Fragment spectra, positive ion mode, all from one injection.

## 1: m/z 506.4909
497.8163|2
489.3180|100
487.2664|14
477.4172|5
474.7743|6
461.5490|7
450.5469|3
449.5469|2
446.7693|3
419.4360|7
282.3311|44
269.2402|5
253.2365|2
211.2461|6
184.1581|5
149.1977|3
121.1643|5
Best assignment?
Ion formula C33H64NO2+; adduct and structure open. This scan alone may not settle the call. Much of the strong signal is not assigned to this ion. Retention 3309 s.

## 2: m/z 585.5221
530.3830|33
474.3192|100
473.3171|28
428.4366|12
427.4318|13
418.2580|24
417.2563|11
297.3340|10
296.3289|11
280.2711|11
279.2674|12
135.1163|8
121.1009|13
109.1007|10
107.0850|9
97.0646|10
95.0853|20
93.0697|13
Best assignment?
Fragments with one fitting formula: 135.1163 C10H15+, 121.1009 C9H13+, 109.1007 C8H13+, 107.0850 C8H11+, 95.0853 C7H11+, 93.0697 C7H9+. Formula: undetermined. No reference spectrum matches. Retention 3486 s.

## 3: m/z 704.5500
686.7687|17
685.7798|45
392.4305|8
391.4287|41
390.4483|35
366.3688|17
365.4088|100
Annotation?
Ion formula probably C39H77NO7P+. What was isolated is the M+2 isotope of that ion. Retention 3495 s.

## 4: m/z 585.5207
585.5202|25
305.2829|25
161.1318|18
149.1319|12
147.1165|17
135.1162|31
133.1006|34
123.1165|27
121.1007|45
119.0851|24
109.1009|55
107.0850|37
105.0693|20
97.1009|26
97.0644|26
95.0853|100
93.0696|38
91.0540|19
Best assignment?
Formula candidates: C39H69O3+, score 0.83; C34H69N2O5+, score 0.16. The first would be C39H68O3 as [M+H]+. Assuming C39H69O3+: main product ions: 305.2829 C21H37O+, 161.1318 C12H17+, 149.1319 C11H17+, 147.1165 C11H15+, 135.1162 C10H15+, 133.1006 C10H13+, 123.1165 C9H15+, 121.1007 C9H13+, 119.0851 C9H11+, 109.1009 C8H13+, 107.0850 C8H11+, 105.0693 C8H9+, 97.1009 C7H13+, 97.0644 C6H9O+, 95.0853 C7H11+, 93.0696 C7H9+, 91.0540 C7H7+. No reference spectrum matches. Retention 3413 s.

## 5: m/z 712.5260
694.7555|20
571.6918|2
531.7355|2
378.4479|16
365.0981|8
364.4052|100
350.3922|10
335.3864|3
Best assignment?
Ion formula C40H75NO7P+; adduct and structure open. Likely class: Glycerophospholipids. This scan alone may not settle the call. (p = 0.97). Retention 3413 s.

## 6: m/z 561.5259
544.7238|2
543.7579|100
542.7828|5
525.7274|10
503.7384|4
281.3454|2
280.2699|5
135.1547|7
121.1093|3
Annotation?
Ion formula probably C37H69O3+. This scan alone may not settle the call. Much of the strong signal is not assigned to this ion. Retention 3497 s.

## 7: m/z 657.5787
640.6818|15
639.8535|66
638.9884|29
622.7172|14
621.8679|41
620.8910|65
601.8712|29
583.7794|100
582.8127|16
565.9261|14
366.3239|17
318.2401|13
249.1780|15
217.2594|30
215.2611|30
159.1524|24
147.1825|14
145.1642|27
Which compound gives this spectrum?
Ion formula C43H77O4+; adduct and structure open. This scan alone may not settle the call. Retention 3321 s.

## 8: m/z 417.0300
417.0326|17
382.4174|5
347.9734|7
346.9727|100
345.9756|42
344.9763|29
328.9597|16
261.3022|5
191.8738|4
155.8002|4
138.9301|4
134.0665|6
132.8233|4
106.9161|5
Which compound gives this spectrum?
Likely inorganic or metal-containing ion. (p = 0.80). Retention 3375 s.

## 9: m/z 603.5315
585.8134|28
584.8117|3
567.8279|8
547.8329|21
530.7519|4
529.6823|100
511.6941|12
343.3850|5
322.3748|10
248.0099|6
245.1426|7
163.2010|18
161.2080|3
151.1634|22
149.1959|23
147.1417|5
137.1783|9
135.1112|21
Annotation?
Ion formula probably C39H71O4+. Retention 3416 s.

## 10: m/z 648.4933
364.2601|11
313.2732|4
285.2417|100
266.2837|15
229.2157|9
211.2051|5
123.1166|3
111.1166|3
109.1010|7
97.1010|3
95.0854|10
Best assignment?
A weak lead: PE O-30:1, C35H70NO7P, [M+H]+. (p = 0.62). Retention 3314 s.
Peak assignments: 364.2601 C18H39NO4P+; 313.2732 C19H37O3+; 285.2417 C17H33O3+; 266.2837 C18H36N+; 229.2157 C14H29O2+; 211.2051 C14H27O+; 109.1010 C8H13+; 95.0854 C7H11+

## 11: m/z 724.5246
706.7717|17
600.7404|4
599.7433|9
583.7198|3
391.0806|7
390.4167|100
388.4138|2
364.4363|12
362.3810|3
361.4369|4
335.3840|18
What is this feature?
Ion formula C41H75NO7P+; adduct and structure open. This scan alone may not settle the call. Much of the strong signal is not assigned to this ion. Retention 3358 s.

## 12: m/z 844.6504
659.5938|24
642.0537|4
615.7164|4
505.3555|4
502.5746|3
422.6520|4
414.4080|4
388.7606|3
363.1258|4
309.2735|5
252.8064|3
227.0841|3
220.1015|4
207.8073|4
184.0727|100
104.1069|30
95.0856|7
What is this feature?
Fragments with one fitting formula: 104.1069 C5H14NO+, 95.0856 C7H11+. Possible markers: 104.1069 (choline). Formula: undetermined. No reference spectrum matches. Retention 3449 s.

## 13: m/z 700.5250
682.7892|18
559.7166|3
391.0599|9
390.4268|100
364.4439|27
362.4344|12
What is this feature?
Ion formula probably C39H75NO7P+. Retention 3381 s.

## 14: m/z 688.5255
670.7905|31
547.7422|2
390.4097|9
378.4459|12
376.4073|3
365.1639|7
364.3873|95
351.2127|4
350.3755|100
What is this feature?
Ion formula C38H75NO7P+; adduct and structure open. This scan alone may not settle the call. Much of the strong signal is not assigned to this ion. Retention 3426 s.

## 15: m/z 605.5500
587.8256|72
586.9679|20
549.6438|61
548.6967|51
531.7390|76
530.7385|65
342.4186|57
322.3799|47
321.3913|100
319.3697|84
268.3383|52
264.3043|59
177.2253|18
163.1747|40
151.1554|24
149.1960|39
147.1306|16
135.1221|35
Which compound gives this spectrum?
Ion formula C39H73O4+; adduct and structure open. This scan alone may not settle the call. Retention 3469 s.

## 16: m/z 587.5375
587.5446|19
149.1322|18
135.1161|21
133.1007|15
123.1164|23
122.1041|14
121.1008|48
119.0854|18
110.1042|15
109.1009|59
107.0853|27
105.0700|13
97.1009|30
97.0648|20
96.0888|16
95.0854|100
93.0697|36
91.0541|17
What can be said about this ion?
Ion formula probably C39H71O3+. (p = 0.71). Retention 3516 s.
Peak assignments: 587.5446 precursor; 149.1322 C11H17+; 135.1161 C10H15+; 133.1007 C10H13+; 123.1164 C9H15+; 121.1008 C9H13+; 119.0854 C9H11+; 109.1009 C8H13+; 107.0853 C8H11+; 105.0700 C8H9+; 97.1009 C7H13+; 97.0648 C6H9O+; 95.0854 C7H11+; 93.0697 C7H9+; 91.0541 C7H7+

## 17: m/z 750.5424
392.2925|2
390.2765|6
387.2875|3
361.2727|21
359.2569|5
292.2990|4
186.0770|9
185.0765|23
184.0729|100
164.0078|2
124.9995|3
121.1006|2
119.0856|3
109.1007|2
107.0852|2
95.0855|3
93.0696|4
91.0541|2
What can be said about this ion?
Ion formula probably C43H77NO7P+. Likely class: Glycerophospholipids. (p = 0.82). Retention 3447 s.
Peak assignments: 361.2727 C23H37O3+; 359.2569 C23H35O3+; 184.0729 C5H15NO4P+

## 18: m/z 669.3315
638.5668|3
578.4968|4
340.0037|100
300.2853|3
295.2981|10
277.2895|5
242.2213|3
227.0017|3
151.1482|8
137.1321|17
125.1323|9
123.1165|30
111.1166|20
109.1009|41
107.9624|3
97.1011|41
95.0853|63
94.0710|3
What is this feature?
Fragments with one fitting formula: 151.1482 C11H19+, 137.1321 C10H17+, 125.1323 C9H17+, 123.1165 C9H15+, 111.1166 C8H15+, 109.1009 C8H13+, 97.1011 C7H13+, 95.0853 C7H11+. Formula: undetermined. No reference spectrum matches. Retention 3430 s.

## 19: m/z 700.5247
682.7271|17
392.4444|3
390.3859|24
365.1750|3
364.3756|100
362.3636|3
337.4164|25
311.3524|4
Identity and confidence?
Ion formula C39H75NO7P+; adduct and structure open. This scan alone may not settle the call. Much of the strong signal is not assigned to this ion. Retention 3441 s.

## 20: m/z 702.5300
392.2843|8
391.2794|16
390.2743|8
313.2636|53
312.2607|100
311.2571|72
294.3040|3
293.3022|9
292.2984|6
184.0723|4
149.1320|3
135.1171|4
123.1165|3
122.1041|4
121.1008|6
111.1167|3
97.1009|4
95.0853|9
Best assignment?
Fragments with one fitting formula: 121.1008 C9H13+, 95.0853 C7H11+. Formula: undetermined. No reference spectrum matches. Retention 3360 s.

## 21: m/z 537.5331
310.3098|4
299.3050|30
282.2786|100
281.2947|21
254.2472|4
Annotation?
[M+H]+ of C34H68N2O2; probably N-[2-(hexadecanoylamino)ethyl]hexadecanamide, CCCCCCCCCCCCCCCC(=O)NCCNC(=O)CCCCCCCCCCCCCCC or a near isomer. (p = 0.73). Retention 3486 s.
Chance of each structure for C34H68N2O2 [M+H]+: N-[2-(hexadecanoylamino)ethyl]hexadecanamide, CCCCCCCCCCCCCCCC(=O)NCCNC(=O)CCCCCCCCCCCCCCC 73%; 2-hexyl-N-[2-(2-hexyldecanoylamino)ethyl]decanamide, CCCCCCCCC(CCCCCC)C(=O)NCCNC(=O)C(CCCCCC)CCCCCCCC 4%; not listed 23%
Peak assignments: 299.3050 C18H39N2O+; 282.2786 C18H36NO+; 281.2947 C18H37N2+

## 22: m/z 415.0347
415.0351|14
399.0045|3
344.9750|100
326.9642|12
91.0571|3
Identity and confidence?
Likely inorganic or metal-containing ion. This scan alone may not settle the call. (p = 0.76). Retention 3370 s.

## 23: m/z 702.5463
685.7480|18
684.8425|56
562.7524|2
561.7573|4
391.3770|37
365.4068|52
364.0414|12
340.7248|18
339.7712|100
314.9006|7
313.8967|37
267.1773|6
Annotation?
Ion formula C39H77NO7P+; adduct and structure open. This scan alone may not settle the call. Much of the strong signal is not assigned to this ion. Retention 3491 s.

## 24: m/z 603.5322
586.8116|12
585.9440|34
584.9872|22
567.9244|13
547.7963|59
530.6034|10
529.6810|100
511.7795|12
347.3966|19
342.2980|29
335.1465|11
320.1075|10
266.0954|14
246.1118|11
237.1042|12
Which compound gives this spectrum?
Ion formula C39H71O4+; adduct and structure open. This scan alone may not settle the call. Retention 3477 s.

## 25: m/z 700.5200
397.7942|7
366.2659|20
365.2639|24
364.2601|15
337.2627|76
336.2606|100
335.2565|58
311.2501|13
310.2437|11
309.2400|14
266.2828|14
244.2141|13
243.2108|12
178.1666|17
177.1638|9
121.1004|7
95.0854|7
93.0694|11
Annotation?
Fragments with one fitting formula: 121.1004 C9H13+, 95.0854 C7H11+, 93.0694 C7H9+. Formula: undetermined. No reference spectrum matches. Retention 3320 s.

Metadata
Organism: Homo sapiens
Mass spectrometer: LTQ Orbitrap Velos
Study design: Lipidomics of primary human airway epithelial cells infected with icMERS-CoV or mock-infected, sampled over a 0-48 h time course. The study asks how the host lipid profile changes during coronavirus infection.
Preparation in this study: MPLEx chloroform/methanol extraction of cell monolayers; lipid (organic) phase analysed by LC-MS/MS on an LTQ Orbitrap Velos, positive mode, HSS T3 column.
Sample: treatment: icMERS-CoV infection; method: lipidomics LC-MS/MS positive mode, HSS T3 column, LTQ Orbitrap Velos; material: primary human airway epithelial cells; time: 12 h
Title: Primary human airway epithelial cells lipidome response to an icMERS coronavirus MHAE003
